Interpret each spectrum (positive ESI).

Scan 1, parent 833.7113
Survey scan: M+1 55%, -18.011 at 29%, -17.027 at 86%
strong (>30%): 184.0736 [C5H15NO4P+]
medium (5-30%): 86.0971 [C5H12N+]
weak (<5%): 124.9999 185.0767 650.6423 774.6418
Annotation: C47H98N2O7P+; most likely C47H97N2O7P as [M+H]+. No structure assigned. (p = 0.82). Eluted at 734 s.

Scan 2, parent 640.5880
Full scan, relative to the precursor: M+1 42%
strong (>30%): 339.2891 341.3054 [C21H41O3+] 605.5510 [C39H73O4+ (loss of H2O + NH3)]
medium (5-30%): 57.0707 [C4H9+] 71.0862 [C5H11+] 81.0706 [C6H9+] 83.0863 [C6H11+] 85.1019 [C6H13+] 95.0861 [C7H11+] 313.2734
Annotation: Composition C39H78NO5+; not identified further. (p = 1.00). Eluted at 755 s.

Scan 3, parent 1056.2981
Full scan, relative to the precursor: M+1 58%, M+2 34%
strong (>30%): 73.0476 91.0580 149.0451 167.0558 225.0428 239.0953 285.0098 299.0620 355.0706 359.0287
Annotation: Small ions: 149.0451 C5H9O5+. Eluted at 751 s.

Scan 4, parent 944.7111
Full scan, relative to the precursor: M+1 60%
strong (>30%): 184.0736 [C5H15NO4P+]
medium (5-30%): 86.0970 [C5H12N+]
weak (<5%): 125.0001
Annotation: C56H99NO8P+; most likely C56H98NO8P as [M+H]+. No structure assigned. (p = 0.90). Eluted at 740 s.

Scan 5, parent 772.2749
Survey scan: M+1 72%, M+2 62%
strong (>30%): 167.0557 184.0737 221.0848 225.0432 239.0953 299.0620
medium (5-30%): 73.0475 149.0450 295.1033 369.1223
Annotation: Small ions: 149.0450 C5H9O5+. Eluted at 743 s.

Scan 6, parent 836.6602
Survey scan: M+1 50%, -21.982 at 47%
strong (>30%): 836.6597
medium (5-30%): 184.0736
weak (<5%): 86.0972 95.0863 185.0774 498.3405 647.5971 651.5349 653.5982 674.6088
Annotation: Precursor loses C6H10O5 to 674.6088. Small ions: 95.0863 C7H11+, 86.0972 C5H12N+. Eluted at 740 s.

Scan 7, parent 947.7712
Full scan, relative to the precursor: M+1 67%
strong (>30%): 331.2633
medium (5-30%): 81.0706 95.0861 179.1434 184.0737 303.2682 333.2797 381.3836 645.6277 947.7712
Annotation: Small ions: 95.0861 C7H11+, 81.0706 C6H9+. Eluted at 758 s.

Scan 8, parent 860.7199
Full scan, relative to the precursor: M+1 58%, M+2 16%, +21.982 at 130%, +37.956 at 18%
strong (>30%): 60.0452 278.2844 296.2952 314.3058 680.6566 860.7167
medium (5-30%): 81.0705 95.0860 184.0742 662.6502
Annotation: Precursor loses C6H12O6 to 680.6566. Small ions: 95.0860 C7H11+, 81.0705 C6H9+, 60.0452 C2H6NO+. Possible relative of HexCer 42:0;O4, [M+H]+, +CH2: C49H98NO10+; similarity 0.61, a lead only. Eluted at 758 s.

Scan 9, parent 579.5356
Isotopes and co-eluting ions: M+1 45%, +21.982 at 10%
strong (>30%): 57.0707 [C4H9+] 71.0862 [C5H11+] 81.0706 [C6H9+] 83.0862 [C6H11+] 85.1019 [C6H13+] 95.0861 [C7H11+] 109.1017 [C8H13+] 579.5347 [C37H71O4+ precursor]
medium (5-30%): 97.1017 [C7H13+] 123.1172 [C9H15+]
Annotation: C37H71O4+; most likely C37H72O5 as [M+H-H2O]+. No structure assigned. Class: Glycerolipids. (p = 0.86). Eluted at 752 s.

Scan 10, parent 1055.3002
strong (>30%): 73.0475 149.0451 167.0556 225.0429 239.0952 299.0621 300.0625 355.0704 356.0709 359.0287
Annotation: Small ions: 149.0451 C5H9O5+. Eluted at 737 s.

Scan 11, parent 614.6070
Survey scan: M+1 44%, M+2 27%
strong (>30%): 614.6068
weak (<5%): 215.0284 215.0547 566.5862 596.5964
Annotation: Likely inorganic or metal-containing ion. (p = 0.65). Eluted at 749 s.

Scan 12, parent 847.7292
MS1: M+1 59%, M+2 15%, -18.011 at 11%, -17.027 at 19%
strong (>30%): 184.0737 [C5H15NO4P+]
medium (5-30%): 86.0972 [C5H12N+]
weak (<5%): 125.0002 185.0770
Annotation: Tentative composition C48H100N2O7P+. (p = 0.82). Eluted at 752 s.

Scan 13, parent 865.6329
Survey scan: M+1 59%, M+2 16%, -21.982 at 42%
strong (>30%): 587.4080 [C37H56NaO4+] 865.6321 [C55H86NaO6+ precursor]
medium (5-30%): 79.0549 [C6H7+] 81.0706 [C6H9+] 93.0707 [C7H9+] 95.0859 [C7H11+] 121.1018 [C9H13+] 565.4302 595.4753 [C39H63O4+] 617.4539 [C39H62NaO4+]
Annotation: Tentative composition C55H86NaO6+. Eluted at 751 s.

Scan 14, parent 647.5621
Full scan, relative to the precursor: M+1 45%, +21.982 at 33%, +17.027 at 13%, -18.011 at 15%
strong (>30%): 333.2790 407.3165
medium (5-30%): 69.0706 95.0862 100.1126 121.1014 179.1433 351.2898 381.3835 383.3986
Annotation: Small ions: 121.1014 C9H13+, 100.1126 C6H14N+, 95.0862 C7H11+, 69.0706 C5H9+. Eluted at 736 s.

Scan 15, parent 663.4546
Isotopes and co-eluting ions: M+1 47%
strong (>30%): 439.2038 [C26H32O4P+] 495.2664 [C30H40O4P+ (loss of C12H24)] 551.3291 [C34H48O4P+ (loss of C8H16)]
medium (5-30%): 60.0451 100.1126 296.2951 381.3841 383.1409 [C22H24O4P+] 607.3920 [C38H56O4P+ (loss of C4H8)] 645.6296
Annotation: [M+H]+ of C42H63O4P; best candidate, uncertain: Tris(2,4-di-tert-butylphenyl)phosphate, CC(C)(C)c1ccc(OP(=O)(Oc2ccc(C(C)(C)C)cc2C(C)(C)C)Oc2ccc(C(C)(C)C)cc2C(C)(C)C)c(C(C)(C)C)c1. (p = 0.61). Eluted at 748 s.
Possible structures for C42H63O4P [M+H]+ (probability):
- Tris(2,4-di-tert-butylphenyl)phosphate, CC(C)(C)c1ccc(OP(=O)(Oc2ccc(C(C)(C)C)cc2C(C)(C)C)Oc2ccc(C(C)(C)C)cc2C(C)(C)C)c(C(C)(C)C)c1, p=61%
- not listed, p=39%

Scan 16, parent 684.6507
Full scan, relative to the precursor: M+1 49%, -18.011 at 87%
strong (>30%): 60.0452 [C2H6NO+] 278.2847 [C19H36N+] 296.2951 [C19H38NO+] 314.3059 [C19H40NO2+] 666.6401 [C42H84NO4+ (loss of H2O)]
medium (5-30%): 95.0862 [C7H11+] 266.2844 [C18H36N+] 279.2691 [C19H35O+] 370.3695 [C23H48NO2+] 648.6297 [C42H82NO3+ (loss of 2 H2O)]
Annotation: A weak lead: Cer 42:0;O4, C42H85NO5, [M+H]+. (p = 0.86). Eluted at 739 s.

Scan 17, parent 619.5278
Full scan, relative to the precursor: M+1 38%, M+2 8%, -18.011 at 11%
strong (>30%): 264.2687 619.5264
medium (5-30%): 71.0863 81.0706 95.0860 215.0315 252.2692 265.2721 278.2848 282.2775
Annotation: Small ions: 95.0860 C7H11+, 81.0706 C6H9+, 71.0863 C5H11+. Eluted at 755 s.

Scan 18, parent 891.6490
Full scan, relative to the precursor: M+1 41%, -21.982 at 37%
strong (>30%): 615.4395 [C39H60NaO4+] 891.6487 [C57H88NaO6+ precursor]
medium (5-30%): 67.0549 [C5H7+] 81.0705 [C6H9+] 93.0704 [C7H9+] 95.0862 [C7H11+] 119.0860 [C9H11+] 161.1330 [C12H17+] 593.4565 613.4226 [C39H58NaO4+]
Annotation: C57H88NaO6+; most likely C57H88O6 as [M+Na]+. No structure assigned. (p = 0.93). Eluted at 752 s.

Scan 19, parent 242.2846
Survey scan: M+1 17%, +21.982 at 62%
strong (>30%): 242.2844 [C16H36N+ precursor]
weak (<5%): 142.1592 [C9H20N+ (loss of C7H16)] 184.2064 [C12H26N+ (loss of C4H10)] 186.2217 [C12H28N+ (loss of C4H8)]
Annotation: [M]+ of C16H36N; probably Tetrabutylammonium, CCCC[N+](CCCC)(CCCC)CCCC or a near isomer. (p = 0.88). Eluted at 737 s.
Possible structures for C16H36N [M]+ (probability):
- Tetrabutylammonium, CCCC[N+](CCCC)(CCCC)CCCC, p=48%
- not listed, p=52%

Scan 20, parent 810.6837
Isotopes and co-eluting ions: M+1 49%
strong (>30%): 278.2845 [C19H36N+]
medium (5-30%): 184.0737 [C9H12O4+•] 264.2688 [C18H34N+] 266.2844 [C18H36N+] 296.2963 [C19H38NO+] 630.6196 [C42H80NO2+ (loss of C6H12O6)]
weak (<5%): 95.0863 252.2691 618.6185 632.6378 [C42H82NO2+ (loss of C6H10O6)]
Annotation: A weak lead: HexCer 42:2;O2, C48H91NO8, [M+H]+. (p = 0.55). Eluted at 756 s.

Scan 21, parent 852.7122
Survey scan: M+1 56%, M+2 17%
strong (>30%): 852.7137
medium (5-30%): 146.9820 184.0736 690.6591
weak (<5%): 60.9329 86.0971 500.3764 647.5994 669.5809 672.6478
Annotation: Precursor loses C6H10O5 to 690.6591. Small ions: 86.0971 C5H12N+. Eluted at 740 s.

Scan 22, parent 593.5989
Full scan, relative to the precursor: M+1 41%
strong (>30%): 310.3106 [C20H40NO+]
medium (5-30%): 309.3266 [C20H41N2+] 327.3371 [C20H43N2O+]
weak (<5%): 593.6055 [C38H77N2O2+ precursor]
Annotation: [M+H]+ of C38H76N2O2; probably CCCCCCCCCCCCCCCCCC(=O)NCCNC(=O)CCCCCCCCCCCCCCCCC or a near isomer. Class: Fatty Acyls. (p = 0.75). Eluted at 741 s.
Possible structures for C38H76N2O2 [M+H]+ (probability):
- CCCCCCCCCCCCCCCCCC(=O)NCCNC(=O)CCCCCCCCCCCCCCCCC, p=75%
- not listed, p=25%

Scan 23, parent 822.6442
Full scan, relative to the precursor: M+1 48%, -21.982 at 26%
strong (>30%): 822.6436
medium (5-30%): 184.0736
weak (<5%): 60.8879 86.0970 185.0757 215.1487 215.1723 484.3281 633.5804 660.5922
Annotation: Precursor loses C6H10O5 to 660.5922. Small ions: 86.0970 C5H12N+. Eluted at 729 s.

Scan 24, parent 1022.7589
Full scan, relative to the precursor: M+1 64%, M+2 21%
strong (>30%): 184.0737 [C5H15NO4P+]
medium (5-30%): 86.0971 [C5H12N+]
weak (<5%): 125.0001
Annotation: Likely the lipid PC 54:10 (C62H104NO8P, [M+H]+). (p = 0.72). Eluted at 745 s.

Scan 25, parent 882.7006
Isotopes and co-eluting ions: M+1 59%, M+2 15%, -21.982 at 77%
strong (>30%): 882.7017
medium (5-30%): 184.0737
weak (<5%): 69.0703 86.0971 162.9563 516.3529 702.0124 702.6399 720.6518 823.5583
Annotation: Precursor loses C6H10O5 to 720.6518, C6H12O6 to 702.6399. Small ions: 86.0971 C5H12N+, 69.0703 C5H9+. Eluted at 758 s.

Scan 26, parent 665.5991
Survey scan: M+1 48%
strong (>30%): 105.0704 [C8H9+] 384.3267 [C26H42NO+]
medium (5-30%): 117.0703 [C9H9+] 131.0859 [C10H11+] 145.1013 [C11H13+] 355.2996 [C25H39O+] 367.3005 [C26H39O+] 401.3540 [C26H45N2O+] 647.6447
weak (<5%): 383.3997 [C24H51N2O+]
Annotation: Tentative composition C44H77N2O2+. (p = 0.53). Eluted at 747 s.
Possible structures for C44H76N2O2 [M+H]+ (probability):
- CCCCCCCCC=CCCCCCCCC(=O)NCc1cccc(CNC(=O)CCCCCCCC=CCCCCCCCC)c1, p=8%
- CCCCCCCCC=CCCCCCCCC(=O)NCc1ccc(CNC(=O)CCCCCCCC=CCCCCCCCC)cc1, p=5%
- not listed, p=87%

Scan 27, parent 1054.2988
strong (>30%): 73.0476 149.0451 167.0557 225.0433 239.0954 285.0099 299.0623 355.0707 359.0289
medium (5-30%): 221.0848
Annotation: Small ions: 149.0451 C5H9O5+. Eluted at 752 s.

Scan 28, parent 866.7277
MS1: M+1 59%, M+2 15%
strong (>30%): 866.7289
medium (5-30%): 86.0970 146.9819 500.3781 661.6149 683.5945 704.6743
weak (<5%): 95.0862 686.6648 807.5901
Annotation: Precursor loses C6H10O5 to 704.6743, C6H12O6 to 686.6648. Small ions: 95.0862 C7H11+, 86.0970 C5H12N+. Eluted at 758 s.

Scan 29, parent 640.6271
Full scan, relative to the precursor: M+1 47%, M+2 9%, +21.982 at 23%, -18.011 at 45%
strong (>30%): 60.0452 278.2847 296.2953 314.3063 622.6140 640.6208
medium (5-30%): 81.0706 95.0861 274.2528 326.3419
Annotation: Tentative formulas, best first: C40H82NO4+ (100% of fragment height). If right, neutral C40H81NO4, [M+H]+. Assuming C40H82NO4+: assigned ions: 622.6140 C40H80NO3+, 326.3419 C21H44NO+, 314.3063 C19H40NO2+, 296.2953 C19H38NO+, 278.2847 C19H36N+, 274.2528 C19H32N+, 95.0861 C7H11+, 81.0706 C6H9+, 60.0452 C2H6NO+. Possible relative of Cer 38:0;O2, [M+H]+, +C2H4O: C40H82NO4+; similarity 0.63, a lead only. Eluted at 736 s.

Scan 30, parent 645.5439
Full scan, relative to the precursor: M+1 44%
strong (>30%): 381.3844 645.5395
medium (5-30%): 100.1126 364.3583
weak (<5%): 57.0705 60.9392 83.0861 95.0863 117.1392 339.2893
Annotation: Small ions: 117.1392 C6H17N2+, 100.1126 C6H14N+, 83.0861 C6H11+. Eluted at 752 s.

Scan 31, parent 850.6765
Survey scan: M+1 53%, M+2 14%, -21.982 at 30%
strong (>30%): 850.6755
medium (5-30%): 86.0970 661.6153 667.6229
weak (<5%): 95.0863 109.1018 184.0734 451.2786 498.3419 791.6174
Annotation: Small ions: 109.1018 C8H13+, 95.0863 C7H11+, 86.0970 C5H12N+. Eluted at 758 s.

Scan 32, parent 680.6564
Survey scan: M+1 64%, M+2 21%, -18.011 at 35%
strong (>30%): 60.0452 [C2H6NO+] 278.2846 [C19H36N+] 296.2951 [C19H38NO+] 314.3055 [C19H40NO2+] 662.6451 [C43H84NO3+ (loss of H2O)]
medium (5-30%): 81.0704 [C6H9+] 95.0861 [C7H11+] 279.2686 [C19H35O+] 332.3165 [C19H42NO3+] 644.6340 [C43H82NO2+ (loss of 2 H2O)]
Annotation: C43H86NO4+; most likely C43H85NO4 as [M+H]+. No structure assigned. (p = 0.77). Eluted at 749 s.

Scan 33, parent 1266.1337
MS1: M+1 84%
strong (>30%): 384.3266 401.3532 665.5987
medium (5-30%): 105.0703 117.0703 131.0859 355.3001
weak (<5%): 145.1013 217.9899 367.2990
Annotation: Small ions: 131.0859 C10H11+, 117.0703 C9H9+, 105.0703 C8H9+. Eluted at 730 s.

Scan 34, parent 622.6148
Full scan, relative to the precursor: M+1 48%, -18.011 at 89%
strong (>30%): 60.0452 [C2H6NO+] 622.6139 [C40H80NO3+ precursor]
medium (5-30%): 264.2688 [C18H34N+] 274.2529 [C19H32N+] 278.2845 [C19H36N+] 279.2688 [C19H35O+] 296.2950 [C19H38NO+] 314.3055 [C19H40NO2+] 326.3417 [C21H44NO+] 604.6038 [C40H78NO2+ (loss of H2O)]
Annotation: Tentative composition C40H80NO3+. (p = 0.83). Eluted at 737 s.

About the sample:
Organism or sample type: Danio rerio
Mass spectrometer: Thermo Q Exactive HF-X Orbitrap
Preparation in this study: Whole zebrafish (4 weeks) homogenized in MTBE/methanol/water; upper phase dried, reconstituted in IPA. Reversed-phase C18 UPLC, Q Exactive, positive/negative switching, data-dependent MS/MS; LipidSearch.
This injection: material: muscle; time: 4 weeks; genotype: wild type; method: reversed phase C18, positive/negative switching, lipidomics; chromatography: Reversed phase; ACQUITY UPLC BEH C18 (100 x 2.1mm,1.7um)
Study: Lipidomics of Tango2 Deficient and Wildtype Zebrafish Muscle Tissue
